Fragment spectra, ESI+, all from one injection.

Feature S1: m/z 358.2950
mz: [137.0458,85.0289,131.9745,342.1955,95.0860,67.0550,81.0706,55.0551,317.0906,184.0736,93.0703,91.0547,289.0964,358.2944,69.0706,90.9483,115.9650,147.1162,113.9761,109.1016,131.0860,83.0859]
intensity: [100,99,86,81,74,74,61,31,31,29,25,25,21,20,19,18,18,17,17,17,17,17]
label: [null,"C4H5O2+",null,null,"C7H11+","C5H7+","C6H9+","C4H7+",null,null,"C7H9+","C7H7+",null,"C20H40NO4+ precursor","C5H9+",null,null,"C11H15+",null,"C8H13+","C10H11+","C6H11+"]
Call: Best ion formula, uncertain: C20H40NO4+. (p = 0.65). Retention time: 353 s.

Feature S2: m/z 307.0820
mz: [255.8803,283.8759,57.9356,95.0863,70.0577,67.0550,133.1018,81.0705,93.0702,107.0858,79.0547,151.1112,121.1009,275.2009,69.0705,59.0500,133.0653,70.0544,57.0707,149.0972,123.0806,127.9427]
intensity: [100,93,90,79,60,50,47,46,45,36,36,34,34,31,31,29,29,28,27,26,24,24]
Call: By mass alone: 133.1018 C10H13+, 107.0858 C8H11+, 95.0863 C7H11+, 93.0702 C7H9+, 81.0705 C6H9+, 79.0547 C6H7+, 69.0705 C5H9+, 67.0550 C5H7+, 59.0500 C3H7O+, 57.0707 C4H9+. Retention time: 353 s.

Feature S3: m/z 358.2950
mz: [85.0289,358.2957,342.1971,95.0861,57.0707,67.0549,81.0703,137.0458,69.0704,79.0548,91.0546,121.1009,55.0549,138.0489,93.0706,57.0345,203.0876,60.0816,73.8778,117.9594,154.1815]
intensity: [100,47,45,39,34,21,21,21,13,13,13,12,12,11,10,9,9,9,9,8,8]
label: ["C4H5O2+","C20H40NO4+ precursor",null,"C7H11+","C4H9+","C5H7+","C6H9+",null,"C5H9+","C6H7+","C7H7+","C9H13+","C4H7+",null,"C7H9+","C3H5O+",null,"C3H10N+",null,null,null]
Call: Ion formula C20H40NO4+; adduct and structure open. Class: Fatty Acyls. A better scan would help confirm this. (p = 0.95). Retention time: 352 s.

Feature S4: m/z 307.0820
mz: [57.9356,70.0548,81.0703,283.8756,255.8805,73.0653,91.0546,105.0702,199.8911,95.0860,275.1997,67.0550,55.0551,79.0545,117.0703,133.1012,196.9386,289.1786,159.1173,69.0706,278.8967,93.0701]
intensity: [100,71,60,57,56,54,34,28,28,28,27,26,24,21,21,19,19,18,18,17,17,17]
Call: Best ion formula, uncertain: C15H15O7+. The call may need more than this one scan. Retention time: 350 s.

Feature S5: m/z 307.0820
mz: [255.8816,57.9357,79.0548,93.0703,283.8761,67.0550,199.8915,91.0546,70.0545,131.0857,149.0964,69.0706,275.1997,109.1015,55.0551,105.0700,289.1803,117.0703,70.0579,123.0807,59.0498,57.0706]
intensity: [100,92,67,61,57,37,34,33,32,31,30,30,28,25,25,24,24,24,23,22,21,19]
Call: Best ion formula, uncertain: C15H15O7+. The call may need more than this one scan. Retention time: 351 s.

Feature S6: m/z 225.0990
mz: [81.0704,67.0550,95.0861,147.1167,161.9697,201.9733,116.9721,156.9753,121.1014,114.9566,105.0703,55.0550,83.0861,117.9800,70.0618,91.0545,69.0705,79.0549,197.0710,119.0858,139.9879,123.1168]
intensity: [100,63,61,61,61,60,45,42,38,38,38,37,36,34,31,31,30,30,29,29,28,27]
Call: By mass alone: 121.1014 C9H13+, 119.0858 C9H11+, 105.0703 C8H9+, 95.0861 C7H11+, 91.0545 C7H7+, 83.0861 C6H11+, 81.0704 C6H9+, 79.0549 C6H7+, 69.0705 C5H9+, 67.0550 C5H7+, 55.0550 C4H7+. Commonly read as 91.0545 (benzyl or tropylium), though other structures fit. Retention time: 353 s.

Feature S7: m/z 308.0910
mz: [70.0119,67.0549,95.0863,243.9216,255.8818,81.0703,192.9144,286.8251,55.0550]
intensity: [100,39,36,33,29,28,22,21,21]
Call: By mass alone: 95.0863 C7H11+, 81.0703 C6H9+, 67.0549 C5H7+, 55.0550 C4H7+. Retention time: 353 s.

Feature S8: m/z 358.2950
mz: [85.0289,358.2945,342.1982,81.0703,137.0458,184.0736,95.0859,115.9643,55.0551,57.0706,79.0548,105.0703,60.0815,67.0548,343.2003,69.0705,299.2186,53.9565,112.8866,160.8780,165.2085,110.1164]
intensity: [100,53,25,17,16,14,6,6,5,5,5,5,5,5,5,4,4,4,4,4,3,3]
label: ["C4H5O2+","C20H40NO4+ precursor",null,"C6H9+",null,null,"C7H11+",null,"C4H7+","C4H9+","C6H7+","C8H9+","C3H10N+","C5H7+",null,"C5H9+",null,null,null,null,null,null]
Call: Best ion formula, uncertain: C20H40NO4+. (p = 0.75). Retention time: 350 s.

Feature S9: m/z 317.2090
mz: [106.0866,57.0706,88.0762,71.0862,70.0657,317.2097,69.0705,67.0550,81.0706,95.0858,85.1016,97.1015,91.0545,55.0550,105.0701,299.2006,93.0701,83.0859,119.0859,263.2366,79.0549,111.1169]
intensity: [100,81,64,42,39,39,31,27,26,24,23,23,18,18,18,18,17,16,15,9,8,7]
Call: Losses from the precursor: H2O to 299.2006. By mass alone: 119.0859 C9H11+, 111.1169 C8H15+, 106.0866 C4H12NO2+, 105.0701 C8H9+, 97.1015 C7H13+, 95.0858 C7H11+, 93.0701 C7H9+, 91.0545 C7H7+, 88.0762 C4H10NO+, 85.1016 C6H13+, 83.0859 C6H11+, 81.0706 C6H9+, 79.0549 C6H7+, 71.0862 C5H11+, 70.0657 C4H8N+, 69.0705 C5H9+, 67.0550 C5H7+, 57.0706 C4H9+, 55.0550 C4H7+. Commonly read as 91.0545 (benzyl or tropylium), 70.0657 (proline immonium), though other structures fit. Retention time: 352 s.

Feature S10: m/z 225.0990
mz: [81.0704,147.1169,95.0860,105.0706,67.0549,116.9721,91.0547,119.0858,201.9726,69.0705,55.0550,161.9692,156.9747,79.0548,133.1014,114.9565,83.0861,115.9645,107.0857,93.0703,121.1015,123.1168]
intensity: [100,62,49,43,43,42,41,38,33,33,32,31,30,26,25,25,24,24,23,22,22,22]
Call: By mass alone: 133.1014 C10H13+, 121.1015 C9H13+, 119.0858 C9H11+, 107.0857 C8H11+, 105.0706 C8H9+, 95.0860 C7H11+, 93.0703 C7H9+, 91.0547 C7H7+, 83.0861 C6H11+, 81.0704 C6H9+, 79.0548 C6H7+, 69.0705 C5H9+, 67.0549 C5H7+, 55.0550 C4H7+. Commonly read as 91.0547 (benzyl or tropylium), though other structures fit. Retention time: 351 s.

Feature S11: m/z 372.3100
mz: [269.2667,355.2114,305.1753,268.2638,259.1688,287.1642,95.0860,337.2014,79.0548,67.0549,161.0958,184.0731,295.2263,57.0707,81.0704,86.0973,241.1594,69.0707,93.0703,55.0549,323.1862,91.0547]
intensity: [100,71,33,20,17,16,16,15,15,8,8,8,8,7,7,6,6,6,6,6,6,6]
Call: Best ion formula, uncertain: C21H42NO4+. A better scan would help confirm this. Some main peaks are unassigned, so the spectrum may be mixed. Retention time: 353 s.

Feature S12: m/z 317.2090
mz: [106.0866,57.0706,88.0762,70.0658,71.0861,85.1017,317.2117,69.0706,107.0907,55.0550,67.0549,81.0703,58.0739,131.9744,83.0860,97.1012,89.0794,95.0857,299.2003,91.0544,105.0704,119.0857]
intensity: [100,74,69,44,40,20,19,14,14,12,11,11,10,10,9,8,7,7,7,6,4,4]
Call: Candidate ion formulas, none certain: C15H29N2O5+ 0.08. By mass alone: 106.0866 C4H12NO2+, 97.1012 C7H13+, 95.0857 C7H11+, 91.0544 C7H7+, 88.0762 C4H10NO+, 85.1017 C6H13+, 83.0860 C6H11+, 81.0703 C6H9+, 71.0861 C5H11+, 70.0658 C4H8N+, 69.0706 C5H9+, 67.0549 C5H7+, 57.0706 C4H9+, 55.0550 C4H7+. Commonly read as 70.0658 (proline immonium), though other structures fit. Retention time: 353 s.

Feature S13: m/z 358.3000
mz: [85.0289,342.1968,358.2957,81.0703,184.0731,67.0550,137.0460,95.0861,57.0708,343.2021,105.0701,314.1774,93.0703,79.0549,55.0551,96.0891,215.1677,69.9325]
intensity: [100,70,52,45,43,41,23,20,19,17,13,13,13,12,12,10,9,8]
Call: By mass alone: 105.0701 C8H9+, 95.0861 C7H11+, 93.0703 C7H9+, 85.0289 C4H5O2+, 81.0703 C6H9+, 79.0549 C6H7+, 67.0550 C5H7+, 57.0708 C4H9+, 55.0551 C4H7+. Retention time: 352 s.

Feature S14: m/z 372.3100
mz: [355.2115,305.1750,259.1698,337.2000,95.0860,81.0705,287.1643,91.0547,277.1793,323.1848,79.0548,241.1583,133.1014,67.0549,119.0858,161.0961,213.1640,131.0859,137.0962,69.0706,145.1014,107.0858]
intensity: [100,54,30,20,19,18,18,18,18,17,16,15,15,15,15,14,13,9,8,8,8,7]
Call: Ion formula C21H42NO4+; adduct and structure open. A better scan would help confirm this. Some main peaks are unassigned, so the spectrum may be mixed. Retention time: 352 s.

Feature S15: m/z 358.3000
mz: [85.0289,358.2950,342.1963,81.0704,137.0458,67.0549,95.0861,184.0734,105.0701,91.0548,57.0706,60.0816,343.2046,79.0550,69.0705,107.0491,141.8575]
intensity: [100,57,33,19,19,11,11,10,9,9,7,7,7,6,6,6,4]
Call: By mass alone: 105.0701 C8H9+, 95.0861 C7H11+, 91.0548 C7H7+, 85.0289 C4H5O2+, 81.0704 C6H9+, 79.0550 C6H7+, 69.0705 C5H9+, 67.0549 C5H7+, 60.0816 C3H10N+, 57.0706 C4H9+. Commonly read as 85.0289 (the acylcarnitine marker), though other structures fit. Retention time: 351 s.

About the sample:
Organism: Papio
Mass spectrometer: Q Exactive
Preparation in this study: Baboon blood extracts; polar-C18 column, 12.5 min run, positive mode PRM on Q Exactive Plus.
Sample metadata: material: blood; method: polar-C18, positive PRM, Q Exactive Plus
Dataset: Massive UTEP BB Pos PRM 04192019
MassIVE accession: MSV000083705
